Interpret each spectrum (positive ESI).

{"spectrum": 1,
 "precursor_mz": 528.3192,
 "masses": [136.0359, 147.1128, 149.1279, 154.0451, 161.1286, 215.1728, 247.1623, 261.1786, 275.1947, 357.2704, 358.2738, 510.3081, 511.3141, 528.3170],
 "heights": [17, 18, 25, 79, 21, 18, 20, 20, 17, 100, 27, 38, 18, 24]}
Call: Mass differences fit H2O to 510.3081. Elutes at 7.3 min.

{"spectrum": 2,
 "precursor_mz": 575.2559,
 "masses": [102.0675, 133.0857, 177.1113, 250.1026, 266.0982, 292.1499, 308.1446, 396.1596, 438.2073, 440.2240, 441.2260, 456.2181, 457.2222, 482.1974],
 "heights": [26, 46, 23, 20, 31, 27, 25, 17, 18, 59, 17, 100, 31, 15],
 "assignment": ["", "", "", "C17H13FN+", "", "", "", "", "", "", "", "", "", ""]}
Call: [M+H]+ of C33H35FN2O6; a weak lead is CC(C)c1c(C(=O)N(O)c2ccccc2)c(-c2ccccc2)c(-c2ccc(F)cc2)n1CCC(O)CC(O)CC(=O)O or something close to it. Likely class: Pyrroles. Elutes at 7.1 min.

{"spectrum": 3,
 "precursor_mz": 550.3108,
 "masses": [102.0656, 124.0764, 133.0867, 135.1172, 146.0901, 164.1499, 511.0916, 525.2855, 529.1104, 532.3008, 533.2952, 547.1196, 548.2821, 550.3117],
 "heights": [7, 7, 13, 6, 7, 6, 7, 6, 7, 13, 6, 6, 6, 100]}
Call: The ion is C31H45NNaO6+. Another ion of the same compound would help confirm this. Elutes at 8.2 min.

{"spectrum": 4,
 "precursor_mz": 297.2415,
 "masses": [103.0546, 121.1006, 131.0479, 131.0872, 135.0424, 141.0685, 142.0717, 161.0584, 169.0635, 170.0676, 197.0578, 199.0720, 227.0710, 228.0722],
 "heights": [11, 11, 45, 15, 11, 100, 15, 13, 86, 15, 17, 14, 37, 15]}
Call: Best ion formula, uncertain: C18H33O3+. This scan alone may not settle the call. Some main peaks are unassigned, so the spectrum may be mixed. Elutes at 7.7 min.

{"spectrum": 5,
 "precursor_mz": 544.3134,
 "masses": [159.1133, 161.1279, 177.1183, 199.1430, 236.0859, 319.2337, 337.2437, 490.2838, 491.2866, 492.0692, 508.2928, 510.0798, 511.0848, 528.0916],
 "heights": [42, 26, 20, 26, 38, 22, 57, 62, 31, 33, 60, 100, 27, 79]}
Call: Mass differences fit 2 H2O to 508.2928, 3 H2O to 490.2838. Elutes at 7.3 min.

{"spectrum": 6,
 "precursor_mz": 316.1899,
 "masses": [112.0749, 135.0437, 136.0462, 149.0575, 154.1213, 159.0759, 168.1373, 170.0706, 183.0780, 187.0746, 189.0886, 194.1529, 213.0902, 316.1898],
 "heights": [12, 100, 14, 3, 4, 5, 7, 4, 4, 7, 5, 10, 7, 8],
 "assignment": ["C6H10NO+ (*C(=O)N1CCCCC1)", "C8H7O2+", "", "", "", "", "C10H18NO+ (*CCCCC(=O)N1CCCCC1)", "", "", "C12H11O2+", "C12H13O2+ (*CCCC=Cc1ccc2c(c1)OCO2)", "C12H20NO+ (*C=CCCCCC(=O)N1CCCCC1)", "C14H13O2+", "C19H26NO3+ precursor"]}
Call: Likely piperettine, O=C(CCCCC=Cc1ccc2c(c1)OCO2)N1CCCCC1 (C19H25NO3, [M+H]+). Likely class: Benzodioxoles. Elutes at 8.6 min.
Possible structures for C19H25NO3 [M+H]+ (probability): 76% piperettine, O=C(CCCCC=Cc1ccc2c(c1)OCO2)N1CCCCC1; 24% something else

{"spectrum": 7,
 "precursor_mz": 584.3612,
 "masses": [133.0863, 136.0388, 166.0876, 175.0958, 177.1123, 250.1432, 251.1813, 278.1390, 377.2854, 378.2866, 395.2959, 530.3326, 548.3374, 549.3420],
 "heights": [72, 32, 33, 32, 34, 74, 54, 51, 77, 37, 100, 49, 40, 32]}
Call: Mass differences fit 2 H2O to 548.3374, 3 H2O to 530.3326. Tentative formulas, best first: C31H54NO7S+ 0.30. Elutes at 8.1 min.

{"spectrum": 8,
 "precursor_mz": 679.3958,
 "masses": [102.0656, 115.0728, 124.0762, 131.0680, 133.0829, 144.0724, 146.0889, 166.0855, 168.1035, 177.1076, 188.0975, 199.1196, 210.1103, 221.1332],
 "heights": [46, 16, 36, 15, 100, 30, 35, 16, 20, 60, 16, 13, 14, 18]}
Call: The ion is C42H56NaO6+. Another ion of the same compound would help confirm this. Some main peaks are unassigned, so the spectrum may be mixed. Elutes at 7.2 min.

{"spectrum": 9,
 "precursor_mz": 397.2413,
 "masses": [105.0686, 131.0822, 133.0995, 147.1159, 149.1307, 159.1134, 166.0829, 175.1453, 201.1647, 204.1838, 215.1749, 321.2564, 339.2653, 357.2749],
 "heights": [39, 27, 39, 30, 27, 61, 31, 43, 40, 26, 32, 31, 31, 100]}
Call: Not annotated. Elutes at 7.1 min.

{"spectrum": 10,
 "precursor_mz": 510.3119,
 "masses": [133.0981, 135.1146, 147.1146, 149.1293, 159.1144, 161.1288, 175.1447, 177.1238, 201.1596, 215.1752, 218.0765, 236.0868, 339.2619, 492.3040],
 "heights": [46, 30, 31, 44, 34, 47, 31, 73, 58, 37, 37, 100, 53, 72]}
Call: Mass differences fit H2O to 492.3040. Tentative formulas, best first: C28H45N3NaO2S+ 0.09. Elutes at 7.6 min.

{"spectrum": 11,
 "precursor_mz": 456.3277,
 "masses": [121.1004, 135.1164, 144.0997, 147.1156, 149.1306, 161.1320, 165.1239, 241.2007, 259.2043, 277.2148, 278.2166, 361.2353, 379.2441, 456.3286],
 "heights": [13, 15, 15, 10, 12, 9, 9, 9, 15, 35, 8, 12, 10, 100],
 "assignment": ["C9H13+", "C10H15+", "C7H14NO2+", "C11H15+", "C11H17+", "C12H17+", "", "", "", "C18H29O2+", "", "C22H33O4+ loss of C3H13NO2", "C22H35O5+ loss of C3H11NO", "C25H46NO6+ precursor"]}
Call: Best ion formula, uncertain: C25H46NO6+. Elutes at 7.5 min.

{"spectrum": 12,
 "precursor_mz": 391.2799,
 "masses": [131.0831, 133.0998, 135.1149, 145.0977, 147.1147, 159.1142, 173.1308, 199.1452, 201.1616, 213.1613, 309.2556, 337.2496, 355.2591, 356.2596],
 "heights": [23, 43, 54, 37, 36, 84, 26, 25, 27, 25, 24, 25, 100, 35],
 "assignment": ["C10H11+", "C10H13+", "C10H15+", "", "C11H15+", "", "C13H17+", "C15H19+", "C15H21+", "C16H21+", "C23H33+ loss of CH6O4", "C24H33O+ loss of 3 H2O", "C24H35O2+ loss of 2 H2O", ""]}
Call: C24H39O4+; most likely C24H38O4 as [M+H]+. No structure assigned. Likely class: Steroids and steroid derivatives. This scan alone may not settle the call. Elutes at 7.6 min.
Possible structures (probability): 14% CC(CCC(=O)O)C1CCC2C3CC(=O)C4CC(O)CCC4(C)C3CCC12C as [M+H]+; 6% 3beta,7beta-Dihydroxychol-5-en-24-oic Acid, CC(CCC(=O)O)C1CCC2C3C(O)C=C4CC(O)CCC4(C)C3CCC12C as [M+H]+; 4% Muricholic acid, CC(CCC(=O)O)C1CCC2C3C(O)C(O)C4CC(O)CCC4(C)C3CCC12C as [M+H-H2O]+; 3% 12alpha-hydroxy-3-oxo-5beta-cholan-24-oate, CC(CCC(=O)O)C1CCC2C3CCC4CC(=O)CCC4(C)C3CC(O)C12C as [M+H]+; 73% something else

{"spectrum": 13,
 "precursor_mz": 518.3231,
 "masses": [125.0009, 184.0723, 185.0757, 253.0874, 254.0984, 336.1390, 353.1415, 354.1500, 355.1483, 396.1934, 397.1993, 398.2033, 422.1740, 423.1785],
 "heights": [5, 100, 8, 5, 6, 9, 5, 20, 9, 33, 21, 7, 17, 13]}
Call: C26H49NO7P+; most likely C26H48NO7P as [M+H]+. No structure assigned. Elutes at 8.2 min.

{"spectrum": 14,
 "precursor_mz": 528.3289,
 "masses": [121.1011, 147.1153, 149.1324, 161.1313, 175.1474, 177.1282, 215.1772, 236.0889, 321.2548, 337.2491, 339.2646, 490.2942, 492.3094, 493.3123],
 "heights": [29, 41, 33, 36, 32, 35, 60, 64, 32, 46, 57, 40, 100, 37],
 "assignment": ["C9H13+", "C11H15+", "C11H17+", "C12H17+", "C13H19+", "C12H17O+", "C16H23+", "C12H14NO4+", "C24H33+", "C24H33O+", "C24H35O+", "", "C31H42NO4+ loss of 2 H2O", ""]}
Call: [M+H]+ of C31H45NO6; a weak lead is CC(CCC(=O)Nc1ccc(O)c(C(=O)O)c1)C1CCC2C3C(O)CC4CC(O)CCC4(C)C3CCC12C or something close to it. Elutes at 8.0 min.
Possible structures for C31H45NO6 [M+H]+ (probability): 26% CC(CCC(=O)Nc1ccc(O)c(C(=O)O)c1)C1CCC2C3C(O)CC4CC(O)CCC4(C)C3CCC12C; 74% something else

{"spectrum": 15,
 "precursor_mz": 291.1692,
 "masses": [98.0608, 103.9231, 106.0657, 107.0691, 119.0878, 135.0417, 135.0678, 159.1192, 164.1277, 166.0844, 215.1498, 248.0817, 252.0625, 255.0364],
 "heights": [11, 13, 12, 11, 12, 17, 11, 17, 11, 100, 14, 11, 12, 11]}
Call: By mass alone: 107.0691 C4H11O3+. Tentative formulas, best first: C16H23N2O3+ 0.18. Elutes at 7.5 min.

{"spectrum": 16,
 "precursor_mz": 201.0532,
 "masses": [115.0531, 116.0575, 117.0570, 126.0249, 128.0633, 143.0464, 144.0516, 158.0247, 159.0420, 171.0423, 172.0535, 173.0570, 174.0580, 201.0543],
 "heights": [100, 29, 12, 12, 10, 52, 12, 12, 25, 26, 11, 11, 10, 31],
 "assignment": ["C9H7+ loss of C3H2O3", "", "", "", "", "", "", "", "C10H7O2+ loss of C2H2O", "C11H7O2+ loss of CH2O", "", "C11H9O2+ loss of CO", "", "C12H9O3+ precursor"]}
Call: Best ion formula, uncertain: C12H9O3+. Elutes at 7.6 min.
Possible structures for C12H10O4 [M+H-H2O]+ (probability): 30% Piperic Acid, O=C(O)C=CC=Cc1ccc2c(c1)OCO2; 70% something else

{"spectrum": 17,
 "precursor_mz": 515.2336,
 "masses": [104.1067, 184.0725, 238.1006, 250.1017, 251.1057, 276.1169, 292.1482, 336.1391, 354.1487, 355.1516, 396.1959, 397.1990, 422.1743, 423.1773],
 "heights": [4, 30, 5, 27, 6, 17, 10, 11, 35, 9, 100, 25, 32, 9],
 "assignment": ["C5H14NO+", "", "C16H13FN+", "C17H13FN+", "", "C19H15FN+", "C20H19FN+", "", "", "", "", "", "", ""]}
Call: [M+H]+ of C31H31FN2O4; best candidate, uncertain: CC(C)c1c(C(=O)Nc2ccccc2)c(-c2ccccc2)c(-c2ccc(F)cc2)n1CCC(O)CC(=O)O. Elutes at 8.5 min.
Possible structures for C31H31FN2O4 [M+H]+ (probability): 70% CC(C)c1c(C(=O)Nc2ccccc2)c(-c2ccccc2)c(-c2ccc(F)cc2)n1CCC(O)CC(=O)O; 30% something else

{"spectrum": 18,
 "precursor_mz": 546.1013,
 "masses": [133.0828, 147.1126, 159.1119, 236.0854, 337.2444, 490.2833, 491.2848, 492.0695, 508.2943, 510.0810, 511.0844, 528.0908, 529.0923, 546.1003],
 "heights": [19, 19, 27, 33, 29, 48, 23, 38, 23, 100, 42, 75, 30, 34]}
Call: Mass differences fit H2O to 528.0908, 2 H2O to 510.0810, 3 H2O to 492.0695. Elutes at 7.3 min.

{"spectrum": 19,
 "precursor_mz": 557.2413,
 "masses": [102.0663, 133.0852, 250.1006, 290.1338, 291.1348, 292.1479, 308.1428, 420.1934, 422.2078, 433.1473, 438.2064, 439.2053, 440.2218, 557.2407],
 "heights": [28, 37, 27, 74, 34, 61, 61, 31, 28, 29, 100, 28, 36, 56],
 "assignment": ["", "", "C17H13FN+", "C20H17FN+", "", "C20H19FN+", "", "", "", "", "", "C30H28FO2+", "", "C33H34FN2O5+ precursor"]}
Call: C33H34FN2O5+; most likely C33H33FN2O5 as [M+H]+. No structure assigned. Elutes at 8.1 min.
Possible structures for C33H33FN2O5 [M+H]+ (probability): 30% CC(C)c1c(C(=O)Nc2ccccc2)c(-c2ccccc2)c(-c2ccc(F)cc2)n1CCC(O)CC(=O)CC(=O)O; 6% O-Hydroxyatorvastatin lactone, CC(C)c1c(C(=O)Nc2ccccc2O)c(-c2ccccc2)c(-c2ccc(F)cc2)n1CCC1CC(O)CC(=O)O1; 64% something else

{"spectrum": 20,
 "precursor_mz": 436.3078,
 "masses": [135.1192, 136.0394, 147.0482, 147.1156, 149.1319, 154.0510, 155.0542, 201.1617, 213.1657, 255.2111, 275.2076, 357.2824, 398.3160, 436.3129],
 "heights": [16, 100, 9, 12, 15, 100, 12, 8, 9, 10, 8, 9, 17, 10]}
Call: Best ion formula, uncertain: C25H42NO5+. This scan alone may not settle the call. Elutes at 8.4 min.

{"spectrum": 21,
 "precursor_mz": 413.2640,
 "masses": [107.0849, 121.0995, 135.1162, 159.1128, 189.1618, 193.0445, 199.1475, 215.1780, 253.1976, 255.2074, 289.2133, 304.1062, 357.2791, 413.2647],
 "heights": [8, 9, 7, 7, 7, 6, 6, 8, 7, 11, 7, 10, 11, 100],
 "assignment": ["C8H11+", "", "C10H15+", "", "", "C8H10NaO4+", "C15H19+", "", "", "", "", "", "", "C24H38NaO4+ precursor"]}
Call: Best ion formula, uncertain: C24H38NaO4+. Elutes at 7.8 min.
Possible structures for C24H38O4 [M+Na]+ (probability): 27% Apocholic acid, CC(CCC(=O)O)C1CCC2=C3CCC4CC(O)CCC4(C)C3CC(O)C21C; 73% something else

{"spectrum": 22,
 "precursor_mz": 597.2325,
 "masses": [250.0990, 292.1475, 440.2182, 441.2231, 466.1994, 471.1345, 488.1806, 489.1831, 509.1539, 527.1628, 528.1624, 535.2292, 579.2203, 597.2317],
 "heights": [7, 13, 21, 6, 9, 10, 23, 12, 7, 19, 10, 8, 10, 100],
 "assignment": ["", "", "", "", "", "", "", "", "", "", "", "", "C33H33FN2NaO5+ loss of H2O", "C33H35FN2NaO6+ precursor"]}
Call: [M+Na]+ of C33H35FN2O6; probably ortho-Hydroxyatorvastatin, CC(C)c1c(C(=O)Nc2ccccc2O)c(-c2ccccc2)c(-c2ccc(F)cc2)n1CCC(O)CC(O)CC(=O)O or a near isomer. Elutes at 8.0 min.
Possible structures for C33H35FN2O6 [M+Na]+ (probability): 44% ortho-Hydroxyatorvastatin, CC(C)c1c(C(=O)Nc2ccccc2O)c(-c2ccccc2)c(-c2ccc(F)cc2)n1CCC(O)CC(O)CC(=O)O; 21% para-Hydroxyatorvastatin, CC(C)c1c(C(=O)Nc2ccc(O)cc2)c(-c2ccccc2)c(-c2ccc(F)cc2)n1CCC(O)CC(O)CC(=O)O; 4% CC(C)c1c(C(=O)Nc2cccc(O)c2)c(-c2ccccc2)c(-c2ccc(F)cc2)n1CCC(O)CC(O)CC(=O)O; 31% something else

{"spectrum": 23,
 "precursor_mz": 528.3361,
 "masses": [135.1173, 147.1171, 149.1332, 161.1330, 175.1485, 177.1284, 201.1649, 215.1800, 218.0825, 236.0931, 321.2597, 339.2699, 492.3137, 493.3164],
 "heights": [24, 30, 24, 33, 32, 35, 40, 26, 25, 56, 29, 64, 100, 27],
 "assignment": ["C10H15+", "C11H15+", "C11H17+", "C12H17+", "C13H19+", "", "", "C16H23+", "", "", "C17H37O5+", "C24H35O+", "", ""]}
Call: The ion is C31H46NO6+. Likely class: Steroids and steroid derivatives. Elutes at 7.7 min.

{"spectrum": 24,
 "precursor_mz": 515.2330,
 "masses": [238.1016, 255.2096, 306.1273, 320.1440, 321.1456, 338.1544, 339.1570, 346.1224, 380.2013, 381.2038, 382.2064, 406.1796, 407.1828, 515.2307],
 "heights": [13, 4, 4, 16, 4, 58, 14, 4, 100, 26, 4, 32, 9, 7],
 "assignment": ["C16H13FN+", "", "", "", "", "", "", "C22H17FNO2+", "", "", "", "", "", "C31H32FN2O4+ precursor"]}
Call: C31H32FN2O4+; most likely C31H31FN2O4 as [M+H]+. No structure assigned. Elutes at 8.0 min.
Possible structures for C31H31FN2O4 [M+H]+ (probability): 16% CC(C)c1c(C(=O)Nc2ccc(O)cc2)c(-c2ccccc2)c(-c2ccc(F)cc2)n1CCCCC(=O)O (in silico); 84% something else

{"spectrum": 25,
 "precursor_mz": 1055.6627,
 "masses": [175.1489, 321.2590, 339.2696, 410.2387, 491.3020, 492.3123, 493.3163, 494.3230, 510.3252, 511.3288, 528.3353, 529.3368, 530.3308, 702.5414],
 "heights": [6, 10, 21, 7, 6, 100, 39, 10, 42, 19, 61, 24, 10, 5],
 "assignment": ["C13H19+", "", "C24H35O+", "", "", "", "", "C31H44NO4+", "C24H48NO10+", "", "", "", "", ""]}
Call: Best ion formula, uncertain: C62H91N2O12+. Elutes at 7.8 min.

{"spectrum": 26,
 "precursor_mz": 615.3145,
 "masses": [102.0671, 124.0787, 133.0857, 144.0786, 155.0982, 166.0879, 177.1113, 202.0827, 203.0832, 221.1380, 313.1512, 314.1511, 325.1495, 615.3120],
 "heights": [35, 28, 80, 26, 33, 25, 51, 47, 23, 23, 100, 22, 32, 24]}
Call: C33H44N4NaO6+; most likely C33H44N4O6 as [M+Na]+. No structure assigned. Elutes at 7.4 min.
Possible structures for C33H44N4O6 [M+Na]+ (probability): 53% Urobilinogen, CCC1=C(C)C(Cc2[nH]c(Cc3[nH]c(CC4NC(=O)C(C)=C4CC)c(C)c3CCC(=O)O)c(CCC(=O)O)c2C)NC1=O; 10% CCC1=C(C)C(Cc2[nH]c(Cc3[nH]c(CC4NC(=O)C(CC)=C4C)c(C)c3CCC(=O)O)c(CCC(=O)O)c2C)NC1=O; 37% something else

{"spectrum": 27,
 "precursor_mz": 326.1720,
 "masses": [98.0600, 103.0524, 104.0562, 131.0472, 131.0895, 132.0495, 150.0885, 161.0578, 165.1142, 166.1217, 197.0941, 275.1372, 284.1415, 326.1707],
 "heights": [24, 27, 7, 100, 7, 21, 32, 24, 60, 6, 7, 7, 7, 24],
 "assignment": ["C5H8NO+", "C8H7+", "", "C9H7O+", "", "", "", "C10H9O2+", "", "C10H16NO+", "C14H13O+", "", "", "C20H24NO3+ precursor"]}
Call: [M+H]+ of C20H23NO3; best candidate, uncertain: O=C(C=CC=CCCC=Cc1ccc2c(c1)OCO2)N1CCCC1. Elutes at 8.6 min.
Possible structures for C20H23NO3 [M+H]+ (probability): 59% O=C(C=CC=CCCC=Cc1ccc2c(c1)OCO2)N1CCCC1; 41% something else

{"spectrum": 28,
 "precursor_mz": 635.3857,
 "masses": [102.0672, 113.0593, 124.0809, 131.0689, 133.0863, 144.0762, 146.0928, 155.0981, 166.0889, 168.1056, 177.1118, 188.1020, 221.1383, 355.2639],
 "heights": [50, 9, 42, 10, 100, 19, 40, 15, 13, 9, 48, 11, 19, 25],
 "assignment": ["", "C6H9O2+", "", "C6H11O3+", "C6H13O3+", "", "", "", "", "", "C8H17O4+", "", "C10H21O5+", ""]}
Call: [M+H]+ of C28H58O15; best candidate, uncertain: HO-PEG14-OH, OCCOCCOCCOCCOCCOCCOCCOCCOCCOCCOCCOCCOCCOCCO. Elutes at 7.1 min.
Possible structures for C28H58O15 [M+H]+ (probability): 51% HO-PEG14-OH, OCCOCCOCCOCCOCCOCCOCCOCCOCCOCCOCCOCCOCCOCCO; 49% something else

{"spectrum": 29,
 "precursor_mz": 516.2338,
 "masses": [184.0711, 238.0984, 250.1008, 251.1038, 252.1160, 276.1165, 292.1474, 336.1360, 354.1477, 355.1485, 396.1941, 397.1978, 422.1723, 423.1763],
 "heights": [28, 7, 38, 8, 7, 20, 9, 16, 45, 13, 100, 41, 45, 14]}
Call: [M+H]+ of C31H31FN2O4; best candidate, uncertain: CC(C)c1c(C(=O)Nc2ccccc2)c(-c2ccccc2)c(-c2ccc(F)cc2)n1CCC(O)CC(=O)O. Likely class: Pyrroles. The selected precursor is its M+1 isotope peak. Elutes at 8.5 min.

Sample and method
The study covers: Homo sapiens, Rattus norvegicus
Mass spectrometer: maXis
Preparation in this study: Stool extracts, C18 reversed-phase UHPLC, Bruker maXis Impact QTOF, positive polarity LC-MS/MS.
Material: stool
Method: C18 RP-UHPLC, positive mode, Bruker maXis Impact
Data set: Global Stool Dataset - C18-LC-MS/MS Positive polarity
Keywords: Stool
